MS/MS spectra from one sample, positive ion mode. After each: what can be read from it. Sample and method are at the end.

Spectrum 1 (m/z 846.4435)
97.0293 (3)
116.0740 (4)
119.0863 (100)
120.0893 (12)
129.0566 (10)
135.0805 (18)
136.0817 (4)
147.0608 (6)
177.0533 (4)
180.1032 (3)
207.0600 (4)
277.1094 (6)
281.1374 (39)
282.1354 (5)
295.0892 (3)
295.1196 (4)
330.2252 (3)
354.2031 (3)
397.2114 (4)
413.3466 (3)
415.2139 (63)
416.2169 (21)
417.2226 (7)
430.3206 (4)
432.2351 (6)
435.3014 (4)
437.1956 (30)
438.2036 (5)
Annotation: Best ion formula, uncertain: C48H64NO12+. Another ion of the same compound would help confirm this. It comes off at 6.0 min.
Peak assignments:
- 437.1956 C26H29O6+
- 415.2139 C27H29NO3+•
- 281.1374 C15H21O5+
- 135.0805 C9H11O+
- 119.0863 C9H11+

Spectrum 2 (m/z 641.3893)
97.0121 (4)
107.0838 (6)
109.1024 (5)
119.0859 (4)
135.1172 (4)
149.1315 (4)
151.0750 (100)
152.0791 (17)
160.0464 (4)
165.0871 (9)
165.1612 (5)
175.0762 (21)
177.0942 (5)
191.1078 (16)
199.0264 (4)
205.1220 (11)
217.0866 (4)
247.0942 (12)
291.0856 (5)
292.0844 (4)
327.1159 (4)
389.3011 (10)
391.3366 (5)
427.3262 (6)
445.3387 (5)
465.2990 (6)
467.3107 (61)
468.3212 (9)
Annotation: Likely formula C34H56O11 ([M+H]+, ion C34H57O11+). A better scan would help confirm this. It comes off at 6.0 min.
Peak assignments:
- 291.0856 C15H15O6+
- 217.0866 C13H13O3+
- 205.1220 C13H17O2+
- 175.0762 C11H11O2+
- 151.0750 C9H11O2+
- 149.1315 C11H17+
- 135.1172 C10H15+
- 97.0121 CH5O5+

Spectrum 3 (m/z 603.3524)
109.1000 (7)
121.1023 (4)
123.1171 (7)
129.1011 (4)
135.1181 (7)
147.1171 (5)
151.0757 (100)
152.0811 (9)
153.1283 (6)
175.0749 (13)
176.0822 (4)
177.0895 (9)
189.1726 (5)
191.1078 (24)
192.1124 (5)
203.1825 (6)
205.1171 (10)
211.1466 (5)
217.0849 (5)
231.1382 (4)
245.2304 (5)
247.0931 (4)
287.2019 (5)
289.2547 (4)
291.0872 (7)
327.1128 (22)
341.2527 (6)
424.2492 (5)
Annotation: Best ion formula, uncertain: C34H51O9+. A better scan would help confirm this. It comes off at 6.0 min.
Peak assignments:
- 291.0872 C15H15O6+
- 287.2019 C19H27O2+
- 231.1382 C15H19O2+
- 217.0849 C13H13O3+
- 211.1466 C16H19+
- 175.0749 C11H11O2+
- 151.0757 C9H11O2+
- 147.1171 C11H15+
- 123.1171 C9H15+
- 109.1000 C8H13+

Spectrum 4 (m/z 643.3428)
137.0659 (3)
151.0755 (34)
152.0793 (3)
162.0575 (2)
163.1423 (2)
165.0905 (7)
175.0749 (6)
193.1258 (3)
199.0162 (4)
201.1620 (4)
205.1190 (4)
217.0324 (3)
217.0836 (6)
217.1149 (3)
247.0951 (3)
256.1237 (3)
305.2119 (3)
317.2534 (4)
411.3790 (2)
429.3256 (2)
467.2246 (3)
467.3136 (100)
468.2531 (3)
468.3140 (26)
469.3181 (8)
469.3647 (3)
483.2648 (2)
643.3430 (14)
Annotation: Likely formula C34H52O10 ([M+Na]+, ion C34H52NaO10+). It comes off at 6.0 min.
Peak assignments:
- 643.3430 C34H52NaO10+ precursor
- 467.3136 C28H44NaO4+
- 217.0836 C11H14NaO3+
- 175.0749 C11H11O2+
- 165.0905 C10H13O2+
- 151.0755 C9H11O2+

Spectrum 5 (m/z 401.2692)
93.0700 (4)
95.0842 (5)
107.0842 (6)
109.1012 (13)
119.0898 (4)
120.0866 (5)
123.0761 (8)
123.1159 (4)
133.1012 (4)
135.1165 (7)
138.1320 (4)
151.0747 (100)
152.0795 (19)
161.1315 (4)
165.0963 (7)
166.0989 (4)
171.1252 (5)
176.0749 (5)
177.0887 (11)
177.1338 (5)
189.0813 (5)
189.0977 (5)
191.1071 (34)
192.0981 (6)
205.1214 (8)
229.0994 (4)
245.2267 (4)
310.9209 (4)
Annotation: Likely formula C25H36O4 ([M+H]+, ion C25H37O4+). It comes off at 6.0 min.
Candidates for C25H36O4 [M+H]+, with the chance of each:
- 11'-carboxy-gamma-tocotrienol, CC(=CCCC1(C)CCc2cc(O)c(C)c(C)c2O1)CCC=C(C)CCC(=O)O: 0.22
- not listed: 0.78
Peak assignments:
- 245.2267 C18H29+
- 205.1214 C13H17O2+
- 191.1071 C12H15O2+
- 161.1315 C12H17+
- 151.0747 C9H11O2+
- 135.1165 C10H15+
- 123.1159 C9H15+
- 109.1012 C8H13+

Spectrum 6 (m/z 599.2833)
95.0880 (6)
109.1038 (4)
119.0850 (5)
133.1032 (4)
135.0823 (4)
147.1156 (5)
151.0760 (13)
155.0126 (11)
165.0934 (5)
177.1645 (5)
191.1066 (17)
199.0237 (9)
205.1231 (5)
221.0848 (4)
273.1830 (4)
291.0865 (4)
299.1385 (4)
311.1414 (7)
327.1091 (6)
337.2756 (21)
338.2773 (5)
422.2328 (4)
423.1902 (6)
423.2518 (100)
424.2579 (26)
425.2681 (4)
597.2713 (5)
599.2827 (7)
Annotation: Best ion formula, uncertain: C31H44NaO10+. A better scan would help confirm this. It comes off at 6.0 min.
Peak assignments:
- 599.2827 C31H44NaO10+ precursor
- 327.1091 C15H19O8+
- 299.1385 C20H20NaO+
- 291.0865 C15H15O6+
- 205.1231 C13H17O2+
- 199.0237 C8H7O6+
- 191.1066 C12H15O2+
- 177.1645 C13H21+
- 151.0760 C9H11O2+
- 147.1156 C11H15+
- 119.0850 C9H11+

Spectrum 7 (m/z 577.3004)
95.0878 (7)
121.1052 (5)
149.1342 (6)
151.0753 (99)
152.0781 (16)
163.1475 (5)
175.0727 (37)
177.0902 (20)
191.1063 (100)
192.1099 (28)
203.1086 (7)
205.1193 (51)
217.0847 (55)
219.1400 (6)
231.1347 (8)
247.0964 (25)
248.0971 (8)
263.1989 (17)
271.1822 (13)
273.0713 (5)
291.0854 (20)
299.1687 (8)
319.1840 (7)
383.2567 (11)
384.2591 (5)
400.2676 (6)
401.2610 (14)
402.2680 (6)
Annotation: Best ion formula, uncertain: C31H45O10+. It comes off at 6.0 min.
Peak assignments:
- 383.2567 C25H35O3+
- 299.1687 C12H27O8+
- 291.0854 C15H15O6+
- 263.1989 C17H27O2+
- 247.0964 C14H15O4+
- 217.0847 C13H13O3+
- 191.1063 C12H15O2+
- 177.0902 C11H13O2+
- 163.1475 C12H19+
- 151.0753 C9H11O2+

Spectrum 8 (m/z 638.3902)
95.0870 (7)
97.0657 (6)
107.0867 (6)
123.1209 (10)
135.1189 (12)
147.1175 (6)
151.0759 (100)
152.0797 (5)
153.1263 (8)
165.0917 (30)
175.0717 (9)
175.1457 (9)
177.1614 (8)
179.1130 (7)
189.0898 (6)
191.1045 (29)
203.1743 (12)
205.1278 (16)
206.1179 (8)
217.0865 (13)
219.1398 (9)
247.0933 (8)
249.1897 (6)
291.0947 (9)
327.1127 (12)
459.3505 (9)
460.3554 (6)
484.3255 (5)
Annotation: Best ion formula, uncertain: C34H56NO10+. A better scan would help confirm this. It comes off at 6.0 min.
Peak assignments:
- 484.3255 C26H46NO7+
- 460.3554 C32H46NO+
- 217.0865 C13H13O3+
- 206.1179 C12H16NO2+
- 189.0898 C12H13O2+
- 165.0917 C10H13O2+
- 153.1263 C10H17O+
- 151.0759 C9H11O2+
- 147.1175 C11H15+

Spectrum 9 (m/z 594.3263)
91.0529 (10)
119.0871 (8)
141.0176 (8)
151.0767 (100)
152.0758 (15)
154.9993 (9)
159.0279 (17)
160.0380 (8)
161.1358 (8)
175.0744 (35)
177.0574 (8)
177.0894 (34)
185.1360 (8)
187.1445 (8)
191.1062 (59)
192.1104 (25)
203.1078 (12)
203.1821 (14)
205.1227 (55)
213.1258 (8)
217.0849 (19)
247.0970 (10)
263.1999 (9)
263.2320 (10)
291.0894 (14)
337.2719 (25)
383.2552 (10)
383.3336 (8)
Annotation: Best ion formula, uncertain: C31H48NO10+. It comes off at 6.1 min.
Peak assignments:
- 383.2552 C25H35O3+
- 337.2719 C21H37O3+
- 291.0894 C18H13NO3+•
- 263.1999 C17H27O2+
- 247.0970 C14H15O4+
- 217.0849 C13H13O3+
- 213.1258 C15H17O+
- 205.1227 C13H17O2+
- 191.1062 C12H15O2+
- 175.0744 C11H11O2+
- 159.0279 C6H7O5+
- 141.0176 C6H5O4+

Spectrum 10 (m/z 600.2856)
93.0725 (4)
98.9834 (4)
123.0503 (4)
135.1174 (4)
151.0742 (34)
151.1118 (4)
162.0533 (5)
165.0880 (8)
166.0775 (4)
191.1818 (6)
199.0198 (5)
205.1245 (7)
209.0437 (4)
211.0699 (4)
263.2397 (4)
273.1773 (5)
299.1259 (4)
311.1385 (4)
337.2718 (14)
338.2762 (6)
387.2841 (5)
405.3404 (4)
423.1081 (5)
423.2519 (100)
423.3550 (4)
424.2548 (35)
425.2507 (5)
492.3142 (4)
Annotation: Best ion formula, uncertain: C31H44NaO10+. The selected precursor is its M+1 isotope peak. It comes off at 6.1 min.

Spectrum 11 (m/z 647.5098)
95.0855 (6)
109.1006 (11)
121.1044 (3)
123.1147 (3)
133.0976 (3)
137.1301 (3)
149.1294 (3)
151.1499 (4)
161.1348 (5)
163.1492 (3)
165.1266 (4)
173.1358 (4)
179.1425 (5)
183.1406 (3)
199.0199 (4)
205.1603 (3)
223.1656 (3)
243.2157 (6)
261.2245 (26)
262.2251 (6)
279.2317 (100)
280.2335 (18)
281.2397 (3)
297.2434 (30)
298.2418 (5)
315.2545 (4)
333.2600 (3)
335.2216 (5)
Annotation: Best ion formula, uncertain: C36H71O9+. It comes off at 6.1 min.
Peak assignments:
- 335.2216 C20H31O4+
- 315.2545 C18H35O4+
- 297.2434 C18H33O3+
- 279.2317 C18H31O2+
- 179.1425 C12H19O+
- 109.1006 C8H13+
- 95.0855 C7H11+

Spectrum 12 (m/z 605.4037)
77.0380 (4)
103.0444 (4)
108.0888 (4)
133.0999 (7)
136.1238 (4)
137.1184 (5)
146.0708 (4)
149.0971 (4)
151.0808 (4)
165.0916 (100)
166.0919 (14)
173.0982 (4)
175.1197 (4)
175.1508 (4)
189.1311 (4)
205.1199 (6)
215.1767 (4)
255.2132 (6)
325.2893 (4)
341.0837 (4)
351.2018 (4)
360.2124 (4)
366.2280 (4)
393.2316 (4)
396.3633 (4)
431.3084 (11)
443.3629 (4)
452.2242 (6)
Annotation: Likely formula C35H56O8 ([M+H]+, ion C35H57O8+). It comes off at 6.2 min.
Peak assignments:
- 351.2018 C16H31O8+
- 325.2893 C24H37+
- 165.0916 C10H13O2+
- 77.0380 C6H5+

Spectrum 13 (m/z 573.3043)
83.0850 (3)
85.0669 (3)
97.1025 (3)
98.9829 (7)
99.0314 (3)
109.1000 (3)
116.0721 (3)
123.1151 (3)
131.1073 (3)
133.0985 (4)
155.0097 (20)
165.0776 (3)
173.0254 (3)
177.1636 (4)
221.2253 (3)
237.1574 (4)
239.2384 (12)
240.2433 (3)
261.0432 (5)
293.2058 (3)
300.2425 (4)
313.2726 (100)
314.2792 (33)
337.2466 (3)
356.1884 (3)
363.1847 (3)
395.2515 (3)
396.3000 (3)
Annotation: Probably LPI 16:0, C25H49O12P, as [M+H]+. It comes off at 6.2 min.
Peak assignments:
- 313.2726 C19H37O3+
- 177.1636 C13H21+
- 155.0097 C3H8O5P+

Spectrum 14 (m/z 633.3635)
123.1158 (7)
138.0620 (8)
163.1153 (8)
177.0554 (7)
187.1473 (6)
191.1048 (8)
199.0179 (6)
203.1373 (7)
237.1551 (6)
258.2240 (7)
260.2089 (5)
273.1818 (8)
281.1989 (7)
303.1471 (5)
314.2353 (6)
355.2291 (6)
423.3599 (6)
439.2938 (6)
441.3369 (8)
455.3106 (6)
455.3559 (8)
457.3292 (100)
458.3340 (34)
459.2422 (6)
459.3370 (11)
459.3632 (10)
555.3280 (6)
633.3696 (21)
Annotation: Likely formula C33H54O10 ([M+Na]+, ion C33H54NaO10+). A better scan would help confirm this. It comes off at 6.3 min.
Peak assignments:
- 457.3292 C27H46NaO4+
- 455.3106 C27H44NaO4+
- 441.3369 C29H45O3+
- 273.1818 C16H26NaO2+
- 191.1048 C10H16NaO2+
- 187.1473 C14H19+
- 177.0554 C10H9O3+
- 123.1158 C9H15+

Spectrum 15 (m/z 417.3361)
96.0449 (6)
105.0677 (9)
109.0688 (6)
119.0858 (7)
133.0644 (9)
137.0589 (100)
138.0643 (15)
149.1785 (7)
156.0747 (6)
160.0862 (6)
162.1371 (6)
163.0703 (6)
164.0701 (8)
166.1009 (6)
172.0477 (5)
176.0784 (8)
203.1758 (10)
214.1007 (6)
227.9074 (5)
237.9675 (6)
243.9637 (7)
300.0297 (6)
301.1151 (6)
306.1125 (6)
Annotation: Best ion formula, uncertain: C27H45O3+. It comes off at 6.3 min.
Peak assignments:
- 137.0589 C8H9O2+
- 133.0644 C9H9O+
- 119.0858 C9H11+

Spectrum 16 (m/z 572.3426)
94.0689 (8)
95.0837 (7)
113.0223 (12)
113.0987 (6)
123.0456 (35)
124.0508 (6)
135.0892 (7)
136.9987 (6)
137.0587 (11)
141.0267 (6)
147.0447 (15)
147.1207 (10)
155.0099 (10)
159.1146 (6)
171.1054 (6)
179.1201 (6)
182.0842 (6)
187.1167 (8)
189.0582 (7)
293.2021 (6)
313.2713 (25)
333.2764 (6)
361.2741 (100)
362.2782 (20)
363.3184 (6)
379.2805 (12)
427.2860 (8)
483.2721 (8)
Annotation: Best ion formula, uncertain: C29H50NO10+. Another ion of the same compound would help confirm this. It comes off at 6.3 min.
Peak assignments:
- 483.2721 C29H39O6+
- 427.2860 C27H39O4+
- 361.2741 C23H37O3+
- 333.2764 C22H37O2+
- 313.2713 C19H37O3+
- 147.0447 C9H7O2+
- 137.0587 C8H9O2+
- 113.0223 C5H5O3+

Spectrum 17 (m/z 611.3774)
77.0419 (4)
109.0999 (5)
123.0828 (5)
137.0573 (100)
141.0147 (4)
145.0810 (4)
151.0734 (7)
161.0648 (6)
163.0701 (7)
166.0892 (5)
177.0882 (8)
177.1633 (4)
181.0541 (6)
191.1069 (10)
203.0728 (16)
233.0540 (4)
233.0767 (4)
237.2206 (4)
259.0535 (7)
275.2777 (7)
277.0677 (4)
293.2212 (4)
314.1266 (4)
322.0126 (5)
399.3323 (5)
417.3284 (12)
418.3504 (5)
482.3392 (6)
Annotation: Best ion formula, uncertain: C33H55O10+. A better scan would help confirm this. Some main peaks are unassigned, so the spectrum may be mixed. It comes off at 6.3 min.

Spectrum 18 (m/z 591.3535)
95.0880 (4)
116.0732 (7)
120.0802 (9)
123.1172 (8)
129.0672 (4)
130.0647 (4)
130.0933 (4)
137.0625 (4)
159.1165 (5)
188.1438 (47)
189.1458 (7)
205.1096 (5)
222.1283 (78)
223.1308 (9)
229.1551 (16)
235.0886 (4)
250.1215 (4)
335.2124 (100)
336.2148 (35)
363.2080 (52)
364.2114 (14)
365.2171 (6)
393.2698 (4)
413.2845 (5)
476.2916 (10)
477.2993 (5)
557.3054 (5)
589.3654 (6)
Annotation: Best ion formula, uncertain: C34H47N4O5+. It comes off at 6.4 min.
Peak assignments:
- 476.2916 C29H38N3O3+
- 413.2845 C30H37O+
- 363.2080 C23H27N2O2+
- 335.2124 C22H27N2O+
- 229.1551 C11H21N2O3+
- 222.1283 C16H16N+
- 188.1438 C13H18N+
- 159.1165 C12H15+
- 130.0647 C9H8N+
- 123.1172 C9H15+
- 120.0802 C8H10N+

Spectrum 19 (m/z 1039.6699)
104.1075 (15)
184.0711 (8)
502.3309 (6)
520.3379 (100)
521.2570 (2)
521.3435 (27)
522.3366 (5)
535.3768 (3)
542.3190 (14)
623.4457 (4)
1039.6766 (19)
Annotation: Best ion formula, uncertain: C52H101N2O14P2+. A better scan would help confirm this. Some main peaks are unassigned, so the spectrum may be mixed. It comes off at 6.5 min.

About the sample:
Organism: Mus musculus
Mass spectrometer: maXis
Study design: Mouse fecal samples were collected longitudinally before and after antibiotic treatment, with mice gavaged with different bile acids. The design follows each mouse over time: pre-antibiotic, during treatment, and recovery.
Preparation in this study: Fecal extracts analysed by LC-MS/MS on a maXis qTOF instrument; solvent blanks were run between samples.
This injection: treatment: antibiotics (ampicillin, vancomycin, neomycin, metronidazole) and bile acid gavage; material: feces; method: maXis qTOF, LC-MS/MS
Data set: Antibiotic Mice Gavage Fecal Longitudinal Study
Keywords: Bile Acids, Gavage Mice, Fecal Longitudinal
